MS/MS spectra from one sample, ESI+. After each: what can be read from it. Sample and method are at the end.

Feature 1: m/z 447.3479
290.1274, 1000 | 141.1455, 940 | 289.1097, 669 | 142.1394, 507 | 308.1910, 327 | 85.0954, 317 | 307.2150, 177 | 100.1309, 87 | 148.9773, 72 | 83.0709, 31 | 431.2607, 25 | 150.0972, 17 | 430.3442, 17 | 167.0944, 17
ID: Ion formula probably C28H47O4+. A better scan would help confirm this. Much of the strong signal is not assigned to this ion. Retention 27.1 min.

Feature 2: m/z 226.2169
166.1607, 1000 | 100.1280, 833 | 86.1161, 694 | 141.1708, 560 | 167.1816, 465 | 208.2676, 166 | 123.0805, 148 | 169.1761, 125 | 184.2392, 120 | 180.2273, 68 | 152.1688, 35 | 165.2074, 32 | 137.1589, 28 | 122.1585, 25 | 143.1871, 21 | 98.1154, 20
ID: Ion formula probably C14H28NO+. A better scan would help confirm this. Retention 27.1 min.

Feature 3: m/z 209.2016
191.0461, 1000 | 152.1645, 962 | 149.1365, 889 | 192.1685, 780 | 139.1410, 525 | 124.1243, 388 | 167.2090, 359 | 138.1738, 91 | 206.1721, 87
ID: Composition C13H25N2+; not identified further. A better scan would help confirm this. Retention 27.2 min.

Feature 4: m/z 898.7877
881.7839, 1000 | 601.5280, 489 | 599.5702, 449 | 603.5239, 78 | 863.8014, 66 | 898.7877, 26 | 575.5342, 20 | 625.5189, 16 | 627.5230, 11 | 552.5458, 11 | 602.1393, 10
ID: Ion formula probably C57H104NO6+. Retention 27.2 min.
Annotated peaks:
  m/z 898.7877 C57H104NO6+ precursor
  m/z 881.7839 C57H103NO5+•

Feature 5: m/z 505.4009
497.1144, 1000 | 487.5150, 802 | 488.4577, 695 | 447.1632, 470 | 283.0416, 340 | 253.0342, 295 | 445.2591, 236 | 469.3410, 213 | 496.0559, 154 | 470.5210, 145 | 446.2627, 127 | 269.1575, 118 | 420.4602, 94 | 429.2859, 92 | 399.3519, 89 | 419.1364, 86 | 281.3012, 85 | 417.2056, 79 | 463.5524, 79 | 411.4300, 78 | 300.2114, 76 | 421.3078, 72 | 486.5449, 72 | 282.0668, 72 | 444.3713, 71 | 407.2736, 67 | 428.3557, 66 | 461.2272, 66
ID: Ion formula probably C30H53N2O4+. A better scan would help confirm this. Retention 27.2 min.

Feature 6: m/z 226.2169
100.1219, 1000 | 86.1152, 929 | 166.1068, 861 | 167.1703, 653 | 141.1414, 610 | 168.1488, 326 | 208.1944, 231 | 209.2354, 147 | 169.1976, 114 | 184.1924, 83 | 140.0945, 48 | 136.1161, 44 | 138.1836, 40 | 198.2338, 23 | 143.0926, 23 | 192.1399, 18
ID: Ion formula probably C14H28NO+. A better scan would help confirm this. Retention 27.3 min.

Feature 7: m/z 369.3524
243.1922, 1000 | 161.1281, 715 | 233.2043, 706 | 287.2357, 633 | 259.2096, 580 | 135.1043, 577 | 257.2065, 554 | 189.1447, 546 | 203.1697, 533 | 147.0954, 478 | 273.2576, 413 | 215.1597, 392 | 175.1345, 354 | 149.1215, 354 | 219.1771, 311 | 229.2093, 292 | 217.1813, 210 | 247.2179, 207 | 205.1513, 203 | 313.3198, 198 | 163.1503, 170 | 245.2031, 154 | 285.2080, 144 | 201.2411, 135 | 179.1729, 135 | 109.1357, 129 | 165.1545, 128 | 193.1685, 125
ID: Composition C27H45+; not identified further. A better scan would help confirm this. Much of the strong signal is not assigned to this ion. Retention 27.4 min.

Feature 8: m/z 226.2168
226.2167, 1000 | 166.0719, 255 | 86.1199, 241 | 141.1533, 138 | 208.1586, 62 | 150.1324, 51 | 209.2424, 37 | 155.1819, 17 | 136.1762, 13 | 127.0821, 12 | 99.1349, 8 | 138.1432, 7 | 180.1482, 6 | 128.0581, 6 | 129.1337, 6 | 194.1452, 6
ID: Ion formula probably C14H28NO+. A better scan would help confirm this. Retention 27.5 min.

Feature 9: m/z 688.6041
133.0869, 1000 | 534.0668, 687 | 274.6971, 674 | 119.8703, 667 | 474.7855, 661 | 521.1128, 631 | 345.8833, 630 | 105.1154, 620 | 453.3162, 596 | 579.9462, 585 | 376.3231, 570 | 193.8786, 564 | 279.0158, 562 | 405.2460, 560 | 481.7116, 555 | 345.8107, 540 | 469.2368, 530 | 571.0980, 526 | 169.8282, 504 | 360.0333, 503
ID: Ion formula probably C47H78NO2+. A better scan would help confirm this. Retention 27.5 min.

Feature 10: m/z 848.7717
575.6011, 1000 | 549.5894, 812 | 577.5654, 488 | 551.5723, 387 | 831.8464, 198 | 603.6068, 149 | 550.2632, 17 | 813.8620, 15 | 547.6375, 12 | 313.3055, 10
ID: Ion formula probably C53H102NO6+. Retention 27.5 min.

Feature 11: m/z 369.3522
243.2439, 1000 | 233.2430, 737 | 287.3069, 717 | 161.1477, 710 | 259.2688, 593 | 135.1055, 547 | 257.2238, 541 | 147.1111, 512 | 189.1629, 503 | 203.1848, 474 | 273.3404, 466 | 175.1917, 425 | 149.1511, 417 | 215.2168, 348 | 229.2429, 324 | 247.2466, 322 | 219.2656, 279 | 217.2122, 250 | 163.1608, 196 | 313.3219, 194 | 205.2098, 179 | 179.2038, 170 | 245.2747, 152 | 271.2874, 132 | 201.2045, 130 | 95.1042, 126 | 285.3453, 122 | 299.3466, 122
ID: Ion formula probably C27H45+. A better scan would help confirm this. Much of the strong signal is not assigned to this ion. Retention 27.6 min.

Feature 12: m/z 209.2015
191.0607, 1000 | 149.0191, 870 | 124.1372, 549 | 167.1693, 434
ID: Composition C13H25N2+; not identified further. A better scan would help confirm this. Retention 27.7 min.

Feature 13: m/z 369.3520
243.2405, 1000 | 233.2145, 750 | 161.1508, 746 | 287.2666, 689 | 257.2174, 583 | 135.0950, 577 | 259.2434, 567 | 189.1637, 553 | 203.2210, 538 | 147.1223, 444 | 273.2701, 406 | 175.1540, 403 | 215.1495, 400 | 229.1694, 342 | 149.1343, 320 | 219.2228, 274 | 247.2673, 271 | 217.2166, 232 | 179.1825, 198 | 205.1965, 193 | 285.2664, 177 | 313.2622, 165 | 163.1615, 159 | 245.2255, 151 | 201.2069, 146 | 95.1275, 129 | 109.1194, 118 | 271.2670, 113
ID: Ion formula probably C27H45+. A better scan would help confirm this. Much of the strong signal is not assigned to this ion. Retention 27.7 min.

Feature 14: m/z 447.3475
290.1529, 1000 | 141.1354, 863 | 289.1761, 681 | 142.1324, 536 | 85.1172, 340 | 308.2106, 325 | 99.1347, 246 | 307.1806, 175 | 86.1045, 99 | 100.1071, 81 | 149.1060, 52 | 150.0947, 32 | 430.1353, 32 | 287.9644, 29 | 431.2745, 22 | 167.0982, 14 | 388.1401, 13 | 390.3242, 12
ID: Ion formula probably C28H47O4+. Much of the strong signal is not assigned to this ion. Retention 27.8 min.

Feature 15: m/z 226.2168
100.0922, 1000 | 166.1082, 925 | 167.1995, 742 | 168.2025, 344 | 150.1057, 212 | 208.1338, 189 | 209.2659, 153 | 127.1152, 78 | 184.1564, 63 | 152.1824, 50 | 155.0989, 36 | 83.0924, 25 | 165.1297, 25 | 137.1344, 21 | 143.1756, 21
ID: Ion formula probably C14H28NO+. A better scan would help confirm this. Retention 27.8 min.

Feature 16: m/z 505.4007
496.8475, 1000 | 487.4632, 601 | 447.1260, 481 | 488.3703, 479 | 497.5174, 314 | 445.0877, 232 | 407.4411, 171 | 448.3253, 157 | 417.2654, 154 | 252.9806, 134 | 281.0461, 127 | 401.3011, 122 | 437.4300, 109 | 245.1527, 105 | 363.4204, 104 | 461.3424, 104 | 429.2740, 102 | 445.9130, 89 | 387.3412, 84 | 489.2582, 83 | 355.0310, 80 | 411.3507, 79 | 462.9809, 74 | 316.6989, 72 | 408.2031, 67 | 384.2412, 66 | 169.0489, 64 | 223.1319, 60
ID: Ion formula probably C30H53N2O4+. A better scan would help confirm this. Retention 27.9 min.

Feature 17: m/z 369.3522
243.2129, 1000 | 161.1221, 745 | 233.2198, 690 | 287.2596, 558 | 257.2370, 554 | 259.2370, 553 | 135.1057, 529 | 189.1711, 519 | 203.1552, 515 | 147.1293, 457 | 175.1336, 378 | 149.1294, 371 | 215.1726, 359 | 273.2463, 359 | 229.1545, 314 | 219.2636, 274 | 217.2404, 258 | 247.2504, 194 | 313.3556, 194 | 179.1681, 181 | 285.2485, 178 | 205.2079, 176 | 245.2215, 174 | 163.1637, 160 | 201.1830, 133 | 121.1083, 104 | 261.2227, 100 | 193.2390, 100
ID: Ion formula probably C27H45+. A better scan would help confirm this. Much of the strong signal is not assigned to this ion. Retention 27.9 min.

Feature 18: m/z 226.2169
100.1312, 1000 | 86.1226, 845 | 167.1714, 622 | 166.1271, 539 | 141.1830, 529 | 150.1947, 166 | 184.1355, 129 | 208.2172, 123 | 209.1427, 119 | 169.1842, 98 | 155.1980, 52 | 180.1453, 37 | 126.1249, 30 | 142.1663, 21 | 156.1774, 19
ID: Ion formula probably C14H28NO+. A better scan would help confirm this. Retention 28.0 min.

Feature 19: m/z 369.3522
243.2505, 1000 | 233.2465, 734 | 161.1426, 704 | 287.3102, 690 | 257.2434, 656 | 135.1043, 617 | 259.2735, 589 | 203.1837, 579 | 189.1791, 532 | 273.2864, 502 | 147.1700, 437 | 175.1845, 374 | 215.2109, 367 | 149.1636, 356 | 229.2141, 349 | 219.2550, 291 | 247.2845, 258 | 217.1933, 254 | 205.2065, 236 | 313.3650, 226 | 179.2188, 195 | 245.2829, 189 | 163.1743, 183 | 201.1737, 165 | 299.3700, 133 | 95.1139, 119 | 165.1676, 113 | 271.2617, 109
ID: Composition C27H45+; not identified further. A better scan would help confirm this. Much of the strong signal is not assigned to this ion. Retention 28.1 min.

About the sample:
MS platform: LTQ Velos ETD
This injection: run type: pooled QC; method: lipidomics LC-MS/MS positive mode
Study: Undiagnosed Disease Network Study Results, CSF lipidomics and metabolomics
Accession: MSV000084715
